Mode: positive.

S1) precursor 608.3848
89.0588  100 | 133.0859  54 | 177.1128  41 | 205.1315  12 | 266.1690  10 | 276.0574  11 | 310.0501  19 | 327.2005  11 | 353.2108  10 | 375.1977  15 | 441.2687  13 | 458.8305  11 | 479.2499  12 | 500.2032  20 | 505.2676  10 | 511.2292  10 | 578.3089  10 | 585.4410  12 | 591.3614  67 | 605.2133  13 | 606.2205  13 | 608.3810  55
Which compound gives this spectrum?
Best ion formula, uncertain: C26H58NO14+. RT = 1.8 min

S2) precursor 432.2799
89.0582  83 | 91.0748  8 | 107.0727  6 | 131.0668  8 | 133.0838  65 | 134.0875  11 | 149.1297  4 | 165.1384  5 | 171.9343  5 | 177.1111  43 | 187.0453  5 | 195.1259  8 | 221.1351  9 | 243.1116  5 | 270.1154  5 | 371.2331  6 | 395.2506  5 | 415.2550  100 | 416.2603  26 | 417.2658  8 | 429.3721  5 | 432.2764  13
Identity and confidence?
Best ion formula, uncertain: C18H42NO10+. A better scan would help confirm this. RT = 2.1 min.
Annotated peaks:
- 89.0582 = C4H9O2+
- 91.0748 = C4H11O2+
- 133.0838 = C6H13O3+
- 177.1111 = C8H17O4+
- 221.1351 = C10H21O5+
- 432.2764 = C18H42NO10+ (precursor)

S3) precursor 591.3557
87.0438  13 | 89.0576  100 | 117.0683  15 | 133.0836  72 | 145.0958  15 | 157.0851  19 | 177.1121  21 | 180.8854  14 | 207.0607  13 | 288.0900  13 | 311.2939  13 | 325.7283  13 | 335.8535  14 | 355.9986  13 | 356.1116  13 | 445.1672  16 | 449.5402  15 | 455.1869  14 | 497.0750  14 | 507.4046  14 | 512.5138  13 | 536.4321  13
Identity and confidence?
Composition C26H55O14+; not identified further. A better scan would help confirm this. Some main peaks are unassigned, so the spectrum may be mixed. RT = 1.7 min

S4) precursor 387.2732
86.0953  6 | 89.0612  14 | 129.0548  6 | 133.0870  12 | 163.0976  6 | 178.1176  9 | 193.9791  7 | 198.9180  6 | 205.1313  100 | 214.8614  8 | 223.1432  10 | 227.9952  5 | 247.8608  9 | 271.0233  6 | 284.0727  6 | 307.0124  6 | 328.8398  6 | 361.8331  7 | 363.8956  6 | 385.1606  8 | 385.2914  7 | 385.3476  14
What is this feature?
Best ion formula, uncertain: C20H36N4NaO2+. A better scan would help confirm this. RT = 1.9 min.
Annotated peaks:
- 86.0953 = C5H12N+
- 205.1313 = C12H17N2O+

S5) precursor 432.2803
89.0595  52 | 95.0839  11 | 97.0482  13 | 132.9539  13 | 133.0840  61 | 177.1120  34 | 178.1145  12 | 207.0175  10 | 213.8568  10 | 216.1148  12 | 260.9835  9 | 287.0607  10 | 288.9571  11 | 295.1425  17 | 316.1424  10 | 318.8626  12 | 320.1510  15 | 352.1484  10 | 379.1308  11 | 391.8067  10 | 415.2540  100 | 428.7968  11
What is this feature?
Best ion formula, uncertain: C18H42NO10+. RT = 1.7 min

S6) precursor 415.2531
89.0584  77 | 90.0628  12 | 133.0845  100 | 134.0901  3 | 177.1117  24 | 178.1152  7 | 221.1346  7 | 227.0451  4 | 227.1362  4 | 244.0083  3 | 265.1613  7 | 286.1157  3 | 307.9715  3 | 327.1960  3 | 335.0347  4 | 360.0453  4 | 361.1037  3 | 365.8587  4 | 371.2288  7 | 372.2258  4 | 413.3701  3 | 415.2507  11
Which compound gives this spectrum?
Likely Nonaethylene glycol, OCCOCCOCCOCCOCCOCCOCCOCCOCCO (C18H38O10, [M+H]+). A better scan would help confirm this. RT = 2.1 min.
Annotated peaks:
- 89.0584 = C4H9O2+ (piece *CCOCCO)
- 133.0845 = C6H13O3+ (piece *CCOCCOCCO)
- 177.1117 = C8H17O4+ (piece *CCOCCOCCOCCO)
- 265.1613 = C12H25O6+ (piece *CCOCCOCCOCCOCCOCCO)
- 415.2507 = C18H39O10+ (precursor)
Possible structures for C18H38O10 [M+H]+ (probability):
- Nonaethylene glycol, OCCOCCOCCOCCOCCOCCOCCOCCOCCO: 0.90
- other: 0.10

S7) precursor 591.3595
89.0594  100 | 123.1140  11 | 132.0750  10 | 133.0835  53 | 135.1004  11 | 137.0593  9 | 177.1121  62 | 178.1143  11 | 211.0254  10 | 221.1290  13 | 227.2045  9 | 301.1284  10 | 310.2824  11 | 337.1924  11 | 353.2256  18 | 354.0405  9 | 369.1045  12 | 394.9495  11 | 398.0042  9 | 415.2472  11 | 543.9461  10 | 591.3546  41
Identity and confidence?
Composition C26H55O14+; not identified further. A better scan would help confirm this. RT = 1.8 min

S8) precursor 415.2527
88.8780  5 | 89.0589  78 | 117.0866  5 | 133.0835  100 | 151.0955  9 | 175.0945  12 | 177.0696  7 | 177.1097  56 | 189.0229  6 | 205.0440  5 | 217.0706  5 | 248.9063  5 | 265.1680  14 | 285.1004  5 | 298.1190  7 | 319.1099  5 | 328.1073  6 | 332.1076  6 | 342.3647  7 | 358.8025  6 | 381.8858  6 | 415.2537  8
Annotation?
Best ion formula, uncertain: C18H39O10+. RT = 2.1 min.
Annotated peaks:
- 89.0589 = C4H9O2+
- 151.0955 = C6H15O4+
- 175.0945 = C8H15O4+
- 177.0696 = C14H9+
- 177.1097 = C8H17O4+
- 189.0229 = C3H9O9+
- 415.2537 = C18H39O10+ (precursor)

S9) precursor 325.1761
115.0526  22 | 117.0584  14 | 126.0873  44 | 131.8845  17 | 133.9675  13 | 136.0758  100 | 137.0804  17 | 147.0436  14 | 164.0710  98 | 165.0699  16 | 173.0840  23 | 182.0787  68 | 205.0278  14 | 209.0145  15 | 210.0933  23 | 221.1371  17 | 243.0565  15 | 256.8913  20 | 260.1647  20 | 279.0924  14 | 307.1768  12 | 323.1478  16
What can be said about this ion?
Best ion formula, uncertain: C16H25N2O5+. This ion alone may not settle the call. RT = 2.1 min

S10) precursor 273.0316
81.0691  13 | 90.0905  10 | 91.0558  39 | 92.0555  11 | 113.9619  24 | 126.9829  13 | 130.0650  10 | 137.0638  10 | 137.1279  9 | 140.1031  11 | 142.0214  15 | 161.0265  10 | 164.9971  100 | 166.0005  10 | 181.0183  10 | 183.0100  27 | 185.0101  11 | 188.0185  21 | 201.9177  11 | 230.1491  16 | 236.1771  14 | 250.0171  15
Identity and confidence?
Fragments with one fitting formula: 130.0650 C9H8N+. RT = 1.6 min

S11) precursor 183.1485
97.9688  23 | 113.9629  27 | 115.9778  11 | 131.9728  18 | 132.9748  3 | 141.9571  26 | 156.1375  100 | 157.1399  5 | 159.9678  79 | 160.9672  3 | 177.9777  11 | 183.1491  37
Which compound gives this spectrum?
C10H19N2O+; most likely C10H18N2O as [M+H]+. No structure assigned. Some main peaks are unassigned, so the spectrum may be mixed. RT = 1.9 min

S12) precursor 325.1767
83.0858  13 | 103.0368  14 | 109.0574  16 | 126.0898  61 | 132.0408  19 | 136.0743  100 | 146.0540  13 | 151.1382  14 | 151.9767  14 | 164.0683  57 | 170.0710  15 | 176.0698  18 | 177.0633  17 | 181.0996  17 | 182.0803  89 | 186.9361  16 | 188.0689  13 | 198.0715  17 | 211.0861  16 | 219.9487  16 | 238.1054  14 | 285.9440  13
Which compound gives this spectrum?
Fragments with one fitting formula: 83.0858 C6H11+. RT = 2.1 min

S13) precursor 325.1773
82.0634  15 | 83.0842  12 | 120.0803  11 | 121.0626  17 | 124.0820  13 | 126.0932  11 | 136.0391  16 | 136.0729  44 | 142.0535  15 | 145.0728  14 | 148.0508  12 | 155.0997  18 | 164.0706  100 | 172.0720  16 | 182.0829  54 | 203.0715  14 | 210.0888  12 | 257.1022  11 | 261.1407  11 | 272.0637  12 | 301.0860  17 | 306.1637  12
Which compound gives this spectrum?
Best ion formula, uncertain: C16H25N2O5+. This spectrum alone may not be enough to confirm it. RT = 2.1 min

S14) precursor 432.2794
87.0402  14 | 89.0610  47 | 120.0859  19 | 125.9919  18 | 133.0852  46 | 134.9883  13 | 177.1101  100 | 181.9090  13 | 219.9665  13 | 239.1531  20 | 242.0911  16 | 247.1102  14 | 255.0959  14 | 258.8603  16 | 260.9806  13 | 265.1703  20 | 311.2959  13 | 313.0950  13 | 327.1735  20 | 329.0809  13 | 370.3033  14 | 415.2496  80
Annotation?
Best ion formula, uncertain: C18H42NO10+. Some main peaks are unassigned, so the spectrum may be mixed. RT = 1.7 min

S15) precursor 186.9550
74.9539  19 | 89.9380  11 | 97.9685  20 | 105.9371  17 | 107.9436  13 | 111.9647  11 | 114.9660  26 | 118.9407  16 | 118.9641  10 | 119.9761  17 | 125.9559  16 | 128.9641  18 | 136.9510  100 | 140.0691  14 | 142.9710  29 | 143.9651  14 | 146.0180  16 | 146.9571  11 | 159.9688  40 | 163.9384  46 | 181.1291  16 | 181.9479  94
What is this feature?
Likely inorganic or metal-containing ion. A better scan would help confirm this. RT = 2.0 min

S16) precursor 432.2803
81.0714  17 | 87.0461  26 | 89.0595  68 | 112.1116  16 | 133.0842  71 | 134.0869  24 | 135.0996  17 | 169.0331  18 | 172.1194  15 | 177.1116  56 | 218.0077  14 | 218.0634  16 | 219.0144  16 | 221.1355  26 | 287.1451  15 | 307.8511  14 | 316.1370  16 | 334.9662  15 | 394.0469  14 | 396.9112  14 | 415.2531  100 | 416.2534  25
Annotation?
Best ion formula, uncertain: C18H42NO10+. RT = 1.7 min

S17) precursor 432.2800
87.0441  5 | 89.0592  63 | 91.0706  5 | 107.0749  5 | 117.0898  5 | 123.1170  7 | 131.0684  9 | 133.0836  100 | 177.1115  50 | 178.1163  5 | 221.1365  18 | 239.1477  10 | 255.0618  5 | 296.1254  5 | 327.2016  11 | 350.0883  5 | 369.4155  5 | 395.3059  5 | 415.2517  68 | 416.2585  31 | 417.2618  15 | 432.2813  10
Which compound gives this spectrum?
Composition C18H42NO10+; not identified further. RT = 2.1 min.
Annotated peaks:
- 87.0441 = C4H7O2+
- 89.0592 = C4H9O2+
- 117.0898 = C6H13O2+
- 131.0684 = C6H11O3+
- 177.1115 = C8H17O4+
- 221.1365 = C10H21O5+
- 239.1477 = C10H23O6+
- 327.2016 = C17H29NO5+•
- 415.2517 = C18H39O10+ loss of NH3
- 432.2813 = C18H42NO10+ (precursor)

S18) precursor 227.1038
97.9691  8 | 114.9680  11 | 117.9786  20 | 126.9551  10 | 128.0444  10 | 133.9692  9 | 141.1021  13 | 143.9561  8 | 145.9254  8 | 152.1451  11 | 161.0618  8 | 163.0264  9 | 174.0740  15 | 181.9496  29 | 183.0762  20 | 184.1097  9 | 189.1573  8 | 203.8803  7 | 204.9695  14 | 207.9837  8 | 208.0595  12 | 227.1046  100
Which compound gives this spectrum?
Losses from the precursor: C3H2O3 to 141.1021. Fragments with one fitting formula: 141.1021 C7H13N2O+. RT = 2.2 min

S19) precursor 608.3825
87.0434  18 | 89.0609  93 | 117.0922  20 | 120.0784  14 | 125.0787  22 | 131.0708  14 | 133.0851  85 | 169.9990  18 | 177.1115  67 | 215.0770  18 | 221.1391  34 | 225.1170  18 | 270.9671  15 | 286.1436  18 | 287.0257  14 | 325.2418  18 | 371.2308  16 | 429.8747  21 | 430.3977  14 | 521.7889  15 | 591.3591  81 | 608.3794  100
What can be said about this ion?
Best ion formula, uncertain: C26H58NO14+. RT = 2.0 min

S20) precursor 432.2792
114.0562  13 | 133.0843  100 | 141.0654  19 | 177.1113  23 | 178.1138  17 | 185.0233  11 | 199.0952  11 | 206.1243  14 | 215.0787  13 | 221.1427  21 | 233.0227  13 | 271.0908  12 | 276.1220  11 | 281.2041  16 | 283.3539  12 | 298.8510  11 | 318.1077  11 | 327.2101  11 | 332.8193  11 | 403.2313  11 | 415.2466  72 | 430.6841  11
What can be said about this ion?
Best ion formula, uncertain: C18H42NO10+. A better scan would help confirm this. RT = 1.7 min

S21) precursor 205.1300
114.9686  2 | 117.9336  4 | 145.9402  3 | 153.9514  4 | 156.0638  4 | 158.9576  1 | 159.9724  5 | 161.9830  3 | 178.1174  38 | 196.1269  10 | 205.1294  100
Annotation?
Composition C10H18N2NaO+; not identified further. A better scan would help confirm this. RT = 1.8 min

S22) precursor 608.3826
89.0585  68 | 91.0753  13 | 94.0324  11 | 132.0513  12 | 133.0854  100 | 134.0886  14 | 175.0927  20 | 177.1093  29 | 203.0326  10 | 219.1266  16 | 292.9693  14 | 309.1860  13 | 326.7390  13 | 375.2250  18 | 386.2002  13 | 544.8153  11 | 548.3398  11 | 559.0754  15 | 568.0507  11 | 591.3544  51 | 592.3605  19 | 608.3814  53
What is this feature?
Likely HO-PEG13-OH, OCCOCCOCCOCCOCCOCCOCCOCCOCCOCCOCCOCCOCCO (C26H54O14, [M+NH4]+). RT = 1.9 min

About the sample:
Organism: Homo sapiens
Acquired on: maXis
Study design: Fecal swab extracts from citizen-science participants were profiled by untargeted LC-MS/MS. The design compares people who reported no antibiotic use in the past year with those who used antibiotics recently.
Method: RP C18 LC-MS/MS positive, maXis qTOF
Material: feces (swab extract)
Extract: 90% ethanol
Data set: AMG 500 antibiotics 09222016
Repository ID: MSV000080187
